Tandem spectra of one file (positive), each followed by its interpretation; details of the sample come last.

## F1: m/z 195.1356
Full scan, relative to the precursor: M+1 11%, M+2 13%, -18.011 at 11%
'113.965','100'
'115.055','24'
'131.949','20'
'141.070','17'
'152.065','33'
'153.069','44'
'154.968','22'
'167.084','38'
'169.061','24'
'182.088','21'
Not annotated. Eluted at 5.7 min. Energy setting: 15.

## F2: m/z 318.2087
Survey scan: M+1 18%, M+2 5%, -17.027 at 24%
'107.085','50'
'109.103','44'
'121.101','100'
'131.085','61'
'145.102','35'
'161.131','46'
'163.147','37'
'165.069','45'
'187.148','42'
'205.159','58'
Tentative formulas, best first: C16H32NO3S+ (88% of fragment height); C19H28NO3+ (84% of fragment height). The first would be C16H31NO3S as [M+H]+. Assuming C16H32NO3S+: fragment formulas: 205.159 C14H21O+, 187.148 C14H19+, 163.147 C12H19+, 161.131 C12H17+, 145.102 C11H13+, 131.085 C10H11+, 121.101 C9H13+, 109.103 C8H13+, 107.085 C8H11+. Eluted at 6.3 min. Energy setting: 15.

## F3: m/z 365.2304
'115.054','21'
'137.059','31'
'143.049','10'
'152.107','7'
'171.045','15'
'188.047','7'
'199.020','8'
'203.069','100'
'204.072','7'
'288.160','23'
Ion formula probably C21H33O5+. This scan alone may not settle the call. Some main peaks are unassigned, so the spectrum may be mixed. The spectrum may be mixed. Eluted at 6.3 min. Energy setting: 15.

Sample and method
Instrument: Waters SYNAPT G2-S
